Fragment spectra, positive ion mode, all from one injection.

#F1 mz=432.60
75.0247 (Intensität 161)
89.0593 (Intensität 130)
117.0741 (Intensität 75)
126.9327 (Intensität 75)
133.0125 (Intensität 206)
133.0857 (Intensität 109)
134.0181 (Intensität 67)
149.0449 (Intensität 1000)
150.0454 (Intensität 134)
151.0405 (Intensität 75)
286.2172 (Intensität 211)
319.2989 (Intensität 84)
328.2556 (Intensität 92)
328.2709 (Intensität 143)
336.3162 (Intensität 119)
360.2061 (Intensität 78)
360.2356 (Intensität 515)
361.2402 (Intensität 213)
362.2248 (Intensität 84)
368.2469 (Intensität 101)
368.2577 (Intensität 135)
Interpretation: By mass alone: 149.0449 C5H9O5+, 133.0857 C6H13O3+. No confident formula. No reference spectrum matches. tR 870 s.

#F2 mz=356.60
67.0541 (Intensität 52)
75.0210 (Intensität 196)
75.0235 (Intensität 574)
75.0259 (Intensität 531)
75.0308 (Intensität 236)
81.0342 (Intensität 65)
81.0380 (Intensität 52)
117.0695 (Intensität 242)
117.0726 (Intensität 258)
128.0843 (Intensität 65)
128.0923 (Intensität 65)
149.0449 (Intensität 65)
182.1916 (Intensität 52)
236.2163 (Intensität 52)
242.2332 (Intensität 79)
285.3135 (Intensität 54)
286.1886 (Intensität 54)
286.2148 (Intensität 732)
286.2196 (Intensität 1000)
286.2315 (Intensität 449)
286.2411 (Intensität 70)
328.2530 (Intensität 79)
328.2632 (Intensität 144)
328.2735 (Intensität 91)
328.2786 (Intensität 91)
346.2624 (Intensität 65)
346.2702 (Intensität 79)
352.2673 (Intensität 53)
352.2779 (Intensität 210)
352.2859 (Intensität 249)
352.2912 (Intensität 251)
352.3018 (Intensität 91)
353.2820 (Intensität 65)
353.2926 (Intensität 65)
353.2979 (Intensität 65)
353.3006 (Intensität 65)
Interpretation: By mass alone: 149.0449 C5H9O5+, 117.0695 C9H9+, 67.0541 C5H7+. No confident formula. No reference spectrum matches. tR 870 s.

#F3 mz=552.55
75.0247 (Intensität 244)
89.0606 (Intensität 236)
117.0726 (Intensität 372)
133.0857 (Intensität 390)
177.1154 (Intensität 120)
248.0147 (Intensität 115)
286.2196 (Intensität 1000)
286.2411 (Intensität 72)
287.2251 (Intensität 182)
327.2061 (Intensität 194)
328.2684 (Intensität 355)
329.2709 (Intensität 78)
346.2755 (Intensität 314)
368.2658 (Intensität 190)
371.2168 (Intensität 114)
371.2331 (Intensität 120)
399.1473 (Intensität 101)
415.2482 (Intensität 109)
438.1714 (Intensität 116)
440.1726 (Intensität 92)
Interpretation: By mass alone: 133.0857 C6H13O3+. Possible markers: 133.0857 (polyethylene glycol unit). No confident formula. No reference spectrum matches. tR 870 s.

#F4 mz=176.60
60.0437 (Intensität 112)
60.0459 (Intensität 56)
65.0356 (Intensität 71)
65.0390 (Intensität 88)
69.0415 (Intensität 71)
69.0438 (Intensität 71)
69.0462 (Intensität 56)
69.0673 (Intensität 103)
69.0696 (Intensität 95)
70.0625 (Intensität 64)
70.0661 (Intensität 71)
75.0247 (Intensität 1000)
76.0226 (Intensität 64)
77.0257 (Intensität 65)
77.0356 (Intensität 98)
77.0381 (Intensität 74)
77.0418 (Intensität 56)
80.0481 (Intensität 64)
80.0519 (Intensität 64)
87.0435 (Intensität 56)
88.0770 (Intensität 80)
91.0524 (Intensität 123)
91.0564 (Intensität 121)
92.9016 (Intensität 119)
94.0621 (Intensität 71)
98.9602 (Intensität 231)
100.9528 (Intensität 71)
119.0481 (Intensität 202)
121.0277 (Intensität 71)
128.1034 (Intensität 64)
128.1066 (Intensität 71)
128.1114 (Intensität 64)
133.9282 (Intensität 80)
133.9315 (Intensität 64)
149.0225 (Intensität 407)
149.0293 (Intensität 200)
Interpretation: No confident formula. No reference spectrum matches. tR 868 s.

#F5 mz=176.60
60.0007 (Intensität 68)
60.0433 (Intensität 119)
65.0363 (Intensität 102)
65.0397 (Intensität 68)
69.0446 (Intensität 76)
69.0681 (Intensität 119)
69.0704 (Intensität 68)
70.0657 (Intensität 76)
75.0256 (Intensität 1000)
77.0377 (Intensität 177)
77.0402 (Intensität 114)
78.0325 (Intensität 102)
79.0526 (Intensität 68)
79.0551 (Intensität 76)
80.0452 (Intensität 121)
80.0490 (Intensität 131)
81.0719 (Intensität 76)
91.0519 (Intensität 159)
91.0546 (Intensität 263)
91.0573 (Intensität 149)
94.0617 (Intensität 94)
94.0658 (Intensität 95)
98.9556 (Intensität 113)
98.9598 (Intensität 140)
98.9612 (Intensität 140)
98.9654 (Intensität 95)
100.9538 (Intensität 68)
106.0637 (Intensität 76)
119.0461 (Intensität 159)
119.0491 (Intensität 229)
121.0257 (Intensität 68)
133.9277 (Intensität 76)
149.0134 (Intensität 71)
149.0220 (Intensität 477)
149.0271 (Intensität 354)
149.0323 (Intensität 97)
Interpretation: No confident formula. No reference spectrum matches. tR 871 s.

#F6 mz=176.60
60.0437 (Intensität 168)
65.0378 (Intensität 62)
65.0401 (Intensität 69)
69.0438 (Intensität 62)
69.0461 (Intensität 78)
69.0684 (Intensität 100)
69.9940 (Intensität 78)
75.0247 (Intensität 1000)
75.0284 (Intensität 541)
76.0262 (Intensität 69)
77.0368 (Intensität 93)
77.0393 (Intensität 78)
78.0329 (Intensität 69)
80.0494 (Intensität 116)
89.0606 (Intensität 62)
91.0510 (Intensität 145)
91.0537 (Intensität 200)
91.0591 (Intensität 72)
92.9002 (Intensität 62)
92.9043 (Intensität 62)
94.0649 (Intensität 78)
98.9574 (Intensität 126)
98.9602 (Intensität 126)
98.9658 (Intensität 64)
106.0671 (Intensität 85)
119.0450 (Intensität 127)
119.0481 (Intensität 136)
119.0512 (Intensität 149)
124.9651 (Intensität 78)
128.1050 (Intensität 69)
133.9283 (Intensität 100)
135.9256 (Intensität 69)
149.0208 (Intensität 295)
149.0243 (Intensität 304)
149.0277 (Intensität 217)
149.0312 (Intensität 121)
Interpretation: No confident formula. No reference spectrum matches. tR 870 s.

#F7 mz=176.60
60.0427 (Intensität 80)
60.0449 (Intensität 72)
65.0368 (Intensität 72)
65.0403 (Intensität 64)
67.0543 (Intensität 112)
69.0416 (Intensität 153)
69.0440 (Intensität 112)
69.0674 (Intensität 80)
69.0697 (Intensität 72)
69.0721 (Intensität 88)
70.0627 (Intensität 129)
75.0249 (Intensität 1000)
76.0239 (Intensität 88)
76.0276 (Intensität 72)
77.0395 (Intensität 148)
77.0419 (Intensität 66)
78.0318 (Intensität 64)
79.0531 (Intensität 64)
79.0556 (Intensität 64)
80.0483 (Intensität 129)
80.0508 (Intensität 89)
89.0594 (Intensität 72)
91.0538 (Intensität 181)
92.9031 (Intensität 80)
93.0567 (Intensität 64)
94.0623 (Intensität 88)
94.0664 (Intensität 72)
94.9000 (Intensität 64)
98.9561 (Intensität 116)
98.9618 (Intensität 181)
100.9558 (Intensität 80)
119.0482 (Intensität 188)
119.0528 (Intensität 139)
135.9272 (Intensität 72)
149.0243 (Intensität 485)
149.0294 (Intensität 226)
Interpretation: No confident formula. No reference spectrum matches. tR 867 s.

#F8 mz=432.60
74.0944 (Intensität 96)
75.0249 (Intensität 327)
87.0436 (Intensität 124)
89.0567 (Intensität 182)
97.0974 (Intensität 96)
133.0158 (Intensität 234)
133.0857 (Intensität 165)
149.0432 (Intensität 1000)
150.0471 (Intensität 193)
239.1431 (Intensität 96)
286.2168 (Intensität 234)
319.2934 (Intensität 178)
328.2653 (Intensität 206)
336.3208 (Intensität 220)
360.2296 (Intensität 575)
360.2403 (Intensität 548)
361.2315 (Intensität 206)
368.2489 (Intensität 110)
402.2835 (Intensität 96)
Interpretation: By mass alone: 133.0857 C6H13O3+. Possible markers: 133.0857 (polyethylene glycol unit). No confident formula. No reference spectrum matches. tR 868 s.

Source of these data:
Run details: method: in-house method, reversed-phase LC-HRMS; run type: blank
Accession: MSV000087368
